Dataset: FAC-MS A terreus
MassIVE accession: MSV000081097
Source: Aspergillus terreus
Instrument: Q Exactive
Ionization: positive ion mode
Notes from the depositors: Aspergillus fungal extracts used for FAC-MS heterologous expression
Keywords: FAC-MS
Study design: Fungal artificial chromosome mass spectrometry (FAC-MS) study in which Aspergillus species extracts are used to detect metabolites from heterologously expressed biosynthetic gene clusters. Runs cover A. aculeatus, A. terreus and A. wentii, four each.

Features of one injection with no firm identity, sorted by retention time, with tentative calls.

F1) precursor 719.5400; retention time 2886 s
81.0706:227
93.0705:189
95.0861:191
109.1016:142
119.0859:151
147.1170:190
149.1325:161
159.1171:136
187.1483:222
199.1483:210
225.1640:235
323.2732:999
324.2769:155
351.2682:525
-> Small ions: 159.1171 C12H15+, 149.1325 C11H17+, 147.1170 C11H15+, 119.0859 C9H11+, 109.1016 C8H13+, 95.0861 C7H11+, 93.0705 C7H9+.

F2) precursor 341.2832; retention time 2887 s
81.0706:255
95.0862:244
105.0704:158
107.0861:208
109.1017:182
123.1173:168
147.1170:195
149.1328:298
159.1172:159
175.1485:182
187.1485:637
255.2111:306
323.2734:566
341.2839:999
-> Small ions: 159.1172 C12H15+, 149.1328 C11H17+, 147.1170 C11H15+, 123.1173 C9H15+, 109.1017 C8H13+, 107.0861 C8H11+, 105.0704 C8H9+, 95.0862 C7H11+.

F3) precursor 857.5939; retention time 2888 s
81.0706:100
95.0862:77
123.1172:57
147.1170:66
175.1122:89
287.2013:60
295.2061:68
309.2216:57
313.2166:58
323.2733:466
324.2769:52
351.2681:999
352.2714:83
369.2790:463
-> Small ions: 147.1170 C11H15+, 123.1172 C9H15+, 95.0862 C7H11+.
